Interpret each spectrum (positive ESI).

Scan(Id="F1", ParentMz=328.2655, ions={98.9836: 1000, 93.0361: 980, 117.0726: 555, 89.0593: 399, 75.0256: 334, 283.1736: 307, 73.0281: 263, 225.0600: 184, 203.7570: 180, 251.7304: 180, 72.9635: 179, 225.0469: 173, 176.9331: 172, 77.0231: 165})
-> Not annotated. The spectrum may be mixed. Retention time: 14.9 min. CE 35.

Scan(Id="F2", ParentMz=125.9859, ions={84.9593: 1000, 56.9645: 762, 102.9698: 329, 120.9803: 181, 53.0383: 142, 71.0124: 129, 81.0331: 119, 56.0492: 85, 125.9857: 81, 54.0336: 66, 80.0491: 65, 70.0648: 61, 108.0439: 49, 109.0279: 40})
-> Probably not a sample metabolite as such: calcium adduct ion, CaC3H4NO2+. Estimated probability 0.65. The spectrum may be mixed. Retention time: 14.9 min. CE 35.

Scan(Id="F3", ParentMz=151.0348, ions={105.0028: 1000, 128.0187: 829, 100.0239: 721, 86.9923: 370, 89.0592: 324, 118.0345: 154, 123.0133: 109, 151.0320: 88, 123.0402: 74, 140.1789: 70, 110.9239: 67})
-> Probably not a sample metabolite as such: magnesium adduct ion, MgC5H7N2O2+. Estimated probability 0.59. The spectrum may be mixed. Retention time: 15.0 min. CE 35.

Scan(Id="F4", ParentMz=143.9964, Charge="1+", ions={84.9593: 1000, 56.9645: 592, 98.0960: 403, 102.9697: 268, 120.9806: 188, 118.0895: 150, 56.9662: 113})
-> Likely inorganic or metal-containing ion. Estimated probability 0.80. Retention time: 15.0 min. CE 35.

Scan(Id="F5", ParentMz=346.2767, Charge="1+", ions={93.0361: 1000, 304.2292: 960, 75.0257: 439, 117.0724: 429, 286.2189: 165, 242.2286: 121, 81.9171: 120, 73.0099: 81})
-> Tentative formulas, best first: C19H40NO2S+ 0.40. Losses from the precursor: C3H6 to 304.2292. Retention time: 15.0 min. CE 35.

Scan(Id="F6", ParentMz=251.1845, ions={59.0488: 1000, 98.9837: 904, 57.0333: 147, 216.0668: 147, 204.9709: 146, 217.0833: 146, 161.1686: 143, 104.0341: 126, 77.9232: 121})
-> Composition C12H27O5+; not identified further. This scan alone may not settle the call. Some main peaks are unassigned, so the spectrum may be mixed. Retention time: 15.0 min. CE 35.

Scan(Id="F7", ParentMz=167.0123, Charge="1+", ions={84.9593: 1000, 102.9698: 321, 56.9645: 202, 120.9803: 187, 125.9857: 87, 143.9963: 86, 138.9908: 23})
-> Likely inorganic or metal-containing ion. Estimated probability 0.80. Retention time: 15.0 min. CE 35.

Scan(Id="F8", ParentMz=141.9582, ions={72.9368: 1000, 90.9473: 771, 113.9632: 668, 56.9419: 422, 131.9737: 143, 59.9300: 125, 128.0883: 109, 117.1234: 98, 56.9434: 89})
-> Likely inorganic or metal-containing ion. Estimated probability 0.80. Retention time: 15.0 min. CE 35.

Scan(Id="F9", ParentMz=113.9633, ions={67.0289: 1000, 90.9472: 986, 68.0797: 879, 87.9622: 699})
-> Probably not a sample metabolite as such: iron adduct ion, FeC2H4NO+. This scan alone may not settle the call. Estimated probability 0.95. The spectrum may be mixed. Retention time: 15.0 min. CE 35.

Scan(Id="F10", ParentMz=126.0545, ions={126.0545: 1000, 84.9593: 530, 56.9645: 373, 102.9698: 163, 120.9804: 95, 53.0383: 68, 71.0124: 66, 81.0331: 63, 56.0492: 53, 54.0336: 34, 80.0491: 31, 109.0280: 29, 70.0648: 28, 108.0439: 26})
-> Composition C6H8NO2+; not identified further. Some main peaks are unassigned, so the spectrum may be mixed. The spectrum may be mixed. Retention time: 15.0 min. CE 35.

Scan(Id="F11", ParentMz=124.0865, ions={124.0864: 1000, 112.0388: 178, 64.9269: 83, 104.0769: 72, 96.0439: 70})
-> Tentative composition C6H10N3+. Retention time: 15.0 min. CE 35.

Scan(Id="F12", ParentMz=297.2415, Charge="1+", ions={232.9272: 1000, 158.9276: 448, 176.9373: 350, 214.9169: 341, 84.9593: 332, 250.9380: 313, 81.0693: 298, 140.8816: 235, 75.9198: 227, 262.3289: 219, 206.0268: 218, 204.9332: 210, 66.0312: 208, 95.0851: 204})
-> Likely inorganic or metal-containing ion. Estimated probability 0.80. Retention time: 15.0 min. CE 35.

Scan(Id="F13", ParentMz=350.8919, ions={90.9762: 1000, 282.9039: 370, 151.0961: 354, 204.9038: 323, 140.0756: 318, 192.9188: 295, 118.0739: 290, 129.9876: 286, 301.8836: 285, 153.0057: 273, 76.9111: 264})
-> Likely inorganic or metal-containing ion. This scan alone may not settle the call. Estimated probability 0.78. Retention time: 15.0 min. CE 35.

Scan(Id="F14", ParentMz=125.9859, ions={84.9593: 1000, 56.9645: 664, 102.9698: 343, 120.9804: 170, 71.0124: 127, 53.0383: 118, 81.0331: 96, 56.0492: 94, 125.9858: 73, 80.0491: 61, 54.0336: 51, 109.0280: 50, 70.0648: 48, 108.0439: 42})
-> Probably not a sample metabolite as such: calcium adduct ion, CaC3H4NO2+. Estimated probability 0.65. The spectrum may be mixed. Retention time: 15.0 min. CE 35.

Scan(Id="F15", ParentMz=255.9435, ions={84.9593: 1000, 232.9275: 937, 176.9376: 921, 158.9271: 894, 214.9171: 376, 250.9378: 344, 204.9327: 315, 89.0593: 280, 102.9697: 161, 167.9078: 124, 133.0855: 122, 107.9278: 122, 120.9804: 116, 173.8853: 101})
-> Likely inorganic or metal-containing ion. Estimated probability 0.80. Retention time: 15.0 min. CE 35.

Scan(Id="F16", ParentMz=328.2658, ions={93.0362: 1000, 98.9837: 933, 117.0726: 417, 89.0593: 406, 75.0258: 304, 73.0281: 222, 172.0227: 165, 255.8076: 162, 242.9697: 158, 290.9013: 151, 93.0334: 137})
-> No confident match or formula. The spectrum may be mixed. Retention time: 15.0 min. CE 35.

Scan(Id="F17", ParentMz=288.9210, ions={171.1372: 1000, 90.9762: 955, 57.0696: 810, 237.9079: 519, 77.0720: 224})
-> No annotation. The spectrum may be mixed. Retention time: 15.0 min. CE 35.

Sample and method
Source: Homo sapiens
Mass spectrometer: Obitrap ID-X Tribrid
Clinical group: deceased body donor
Material: tibial bone
Time: 2-10 days (fresh, pre-placement)
Decomposition stage: Fresh
Method: HILIC, positive ESI, metabolomics
Dataset: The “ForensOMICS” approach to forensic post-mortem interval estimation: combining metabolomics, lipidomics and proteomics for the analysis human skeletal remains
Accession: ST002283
